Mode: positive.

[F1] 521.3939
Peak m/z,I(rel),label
84.0809,1.00,C5H10N+
116.8646,0.06,
129.1026,0.06,C6H13N2O+
130.0864,0.24,C6H12NO2+
141.0624,0.05,
147.1128,0.10,C6H15N2O2+
422.3408,0.10,C29H44NO+ loss of CH9NO4
485.3755,0.42,C30H49N2O3+ loss of 2 H2O
503.3859,0.31,C30H51N2O4+ loss of H2O
521.3953,0.53,C30H53N2O5+ (precursor)
Annotation: Likely CC(CCC(=O)NCCCCC(N)C(=O)O)C1CCC2C3CCC4CC(O)CCC4(C)C3CC(O)C12C or a close isomer (C30H52N2O5, [M+H]+). Likely class: Steroids and steroid derivatives. (p = 0.89). Observed at 237 s.
Possible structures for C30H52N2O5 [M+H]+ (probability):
  Lys-CDCA, CC(CCC(=O)NC(CCCCN)C(=O)O)C1CCC2C3C(O)CC4CC(O)CCC4(C)C3CCC12C (0.05)
  CC(CCC(=O)NCCCCC(N)C(=O)O)C1CCC2C3C(O)CC4CC(O)CCC4(C)C3CCC12C (in silico) (0.04)
  CC(CCC(=O)NCCCCC(N)C(=O)O)C1CCC2C3CCC4CC(O)CCC4(C)C3CC(O)C12C (0.04)
  CC(CCC(=O)NCCCCC(N)C(=O)O)C1CCC2C3CC(O)C4CC(O)CCC4(C)C3CCC12C (in silico) (0.04)
  something else (0.83)

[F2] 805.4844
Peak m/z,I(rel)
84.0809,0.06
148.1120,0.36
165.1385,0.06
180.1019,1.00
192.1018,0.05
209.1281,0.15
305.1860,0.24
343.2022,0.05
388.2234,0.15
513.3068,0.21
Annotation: By mass alone: 165.1385 C10H17N2+, 148.1120 C10H14N+, 84.0809 C5H10N+. No formula scored well. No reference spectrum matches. Observed at 238 s.

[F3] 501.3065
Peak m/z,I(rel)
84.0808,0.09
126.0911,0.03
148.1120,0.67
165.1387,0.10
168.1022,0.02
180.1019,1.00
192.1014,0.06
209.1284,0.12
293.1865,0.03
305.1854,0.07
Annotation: Tentative composition C26H45O9+. This ion alone may not settle the call. Some main peaks are unassigned, so the spectrum may be mixed. Observed at 238 s.

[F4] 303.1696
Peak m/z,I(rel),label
124.0757,0.11,C7H10NO+
148.0753,0.04,C9H10NO+
166.0863,0.11,C9H12NO2+
180.1019,0.27,C10H14NO2+
226.1219,0.03,
230.1413,0.04,
243.1492,0.74,C15H19N2O+ loss of C2H4O2
267.1490,0.03,
285.1595,0.04,C17H21N2O2+ loss of H2O
303.1705,1.00,C17H23N2O3+ (precursor)
Annotation: [M+H]+ of C17H22N2O3; a weak lead is CCC1=C(C)C(=O)NC1=Cc1[nH]c(C)c(CCC(=O)O)c1C or something close to it. Likely class: Tetrapyrroles and derivatives. (p = 0.52). Observed at 238 s.
Possible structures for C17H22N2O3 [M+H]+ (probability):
  CCC1=C(C)C(=O)NC1=Cc1[nH]c(C)c(CCC(=O)O)c1C (0.29)
  CCC1=C(CC)C(=Cc2[nH]cc(CCC(=O)O)c2C)NC1=O (0.05)
  CCC1=C(C)C(=O)NC1=Cc1cc(C)c(CCCC(=O)O)[nH]1 (0.04)
  something else (0.62)

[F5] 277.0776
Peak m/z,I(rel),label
81.0701,0.03,
121.1010,0.02,
125.0152,0.03,
135.1170,0.02,
165.0699,1.00,C13H9+
199.0304,0.12,C13H8Cl+ loss of C6H6
241.1013,0.22,C19H13+ loss of HCl
242.1089,0.18,C19H14+•
277.0779,0.86,C19H14Cl+ (precursor)
Annotation: [M+H-H2O]+ of C19H15ClO; best candidate, uncertain: (2-Chlorophenyl)diphenylmethanol, OC(c1ccccc1)(c1ccccc1)c1ccccc1Cl. Likely class: Triphenyl compounds. (p = 0.67). Observed at 240 s.
Possible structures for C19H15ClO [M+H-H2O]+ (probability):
  (2-Chlorophenyl)diphenylmethanol, OC(c1ccccc1)(c1ccccc1)c1ccccc1Cl (0.67)
  (4-chlorophenyl)-diphenylmethanol, OC(c1ccccc1)(c1ccccc1)c1ccc(Cl)cc1 (0.03)
  something else (0.30)

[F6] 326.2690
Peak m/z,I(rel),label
67.0546,0.06,C5H7+
81.0699,0.06,C6H9+
95.0855,0.13,C7H11+
107.0856,0.05,C8H11+
109.1011,0.15,C8H13+
121.1013,0.08,C9H13+
180.1020,0.13,
196.0974,0.05,
208.2059,1.00,C14H26N+
224.1518,0.07,
Annotation: Likely formula C19H35NO3 ([M+H]+, ion C19H36NO3+). (p = 0.76). Observed at 243 s.

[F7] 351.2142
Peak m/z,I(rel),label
92.9124,0.08,
99.8694,0.07,
225.9028,0.07,
261.8176,0.08,
333.2036,0.45,C18H30NaO4+ loss of H2O
351.2142,1.00,C18H32NaO5+ (precursor)
Annotation: Tentative composition C18H32NaO5+. (p = 0.75). Observed at 246 s.

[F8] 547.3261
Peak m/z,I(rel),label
56.0393,0.07,
81.0340,0.06,C5H5O+
109.8733,0.06,
180.1014,0.09,C10H14NO2+
235.9107,0.07,
248.8042,0.08,
255.1491,0.67,C16H19N2O+
416.9586,0.08,
422.2431,1.00,C25H32N3O3+
547.3270,0.41,C32H43N4O4+ (precursor)
Annotation: Likely formula C32H42N4O4 ([M+H]+, ion C32H43N4O4+). This scan alone may not settle the call. (p = 0.72). Observed at 251 s.

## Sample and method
Organism: Homo sapiens
Acquired on: Q Exactive
Sample: material: feces; clinical group: rheumatoid arthritis; treatment: Rox diet; time: 14 days before diet
Project: Pilot Data - Human Rheumatoid arthritis
Accession: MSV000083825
